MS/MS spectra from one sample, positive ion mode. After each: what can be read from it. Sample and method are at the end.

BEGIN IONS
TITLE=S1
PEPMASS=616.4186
616.4186 100 C34H59NNaO7+ precursor
558.3977 5
557.3989 28
556.7121 2
556.3965 56 C32H55NNaO5+
538.3834 3
499.3729 3
498.3842 2
497.3795 6
496.3751 25 C30H51NNaO3+
478.3634 5
432.1084 3
401.2659 2 C23H38NaO4+
389.2663 3 C22H38NaO4+
374.2305 3 C20H33NNaO4+
369.2963 2
327.9477 2
327.2389 2
327.1885 2
314.2087 4 C18H29NNaO2+
287.2202 2
286.8470 2
259.0896 2
246.1781 4
206.1606 2
164.9209 2
141.0576 2
81.0579 2
END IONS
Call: Tentative composition C34H59NNaO7+. (p = 0.63). Retention 7.7 min.

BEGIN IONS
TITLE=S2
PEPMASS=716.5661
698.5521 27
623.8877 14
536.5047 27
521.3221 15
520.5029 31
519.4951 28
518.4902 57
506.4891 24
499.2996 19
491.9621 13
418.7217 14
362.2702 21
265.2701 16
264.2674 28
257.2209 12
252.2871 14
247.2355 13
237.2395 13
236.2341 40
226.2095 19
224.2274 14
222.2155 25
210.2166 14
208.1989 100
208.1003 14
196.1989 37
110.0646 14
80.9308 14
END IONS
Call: Tentative composition C40H78NO9+. Much of the strong signal is not assigned to this ion. Retention 9.8 min.

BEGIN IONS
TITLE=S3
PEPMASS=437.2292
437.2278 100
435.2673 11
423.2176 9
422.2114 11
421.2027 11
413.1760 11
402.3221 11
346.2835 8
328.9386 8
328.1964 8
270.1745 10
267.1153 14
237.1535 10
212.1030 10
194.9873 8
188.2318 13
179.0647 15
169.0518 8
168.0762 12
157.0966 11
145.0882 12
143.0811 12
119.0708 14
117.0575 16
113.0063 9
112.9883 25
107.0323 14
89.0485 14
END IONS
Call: Fragments with one fitting formula: 168.0762 C7H10N3O2+, 143.0811 C6H11N2O2+, 119.0708 C5H11O3+. No confident formula. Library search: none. Retention 7.7 min.

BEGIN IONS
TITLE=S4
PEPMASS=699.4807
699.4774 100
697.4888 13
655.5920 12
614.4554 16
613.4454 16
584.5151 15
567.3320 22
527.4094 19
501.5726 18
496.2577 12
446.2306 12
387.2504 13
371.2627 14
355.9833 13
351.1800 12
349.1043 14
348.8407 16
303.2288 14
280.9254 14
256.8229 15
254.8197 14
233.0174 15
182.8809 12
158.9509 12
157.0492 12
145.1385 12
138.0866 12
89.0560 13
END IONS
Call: Tentative composition C40H68NaO8+. Retention 10.6 min.

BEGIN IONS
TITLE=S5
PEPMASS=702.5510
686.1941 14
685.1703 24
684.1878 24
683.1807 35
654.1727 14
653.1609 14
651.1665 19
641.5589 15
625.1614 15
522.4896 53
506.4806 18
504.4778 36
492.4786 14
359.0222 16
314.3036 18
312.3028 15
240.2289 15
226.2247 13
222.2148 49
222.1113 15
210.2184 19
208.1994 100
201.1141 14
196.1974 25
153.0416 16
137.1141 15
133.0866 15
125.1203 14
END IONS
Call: Tentative composition C39H76NO9+. Much of the strong signal is not assigned to this ion. Retention 9.4 min.

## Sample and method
Source given for the study: Porites
Acquired on: maXis
Method: maXis QTOF
Title: Coral Interface Metabolomics
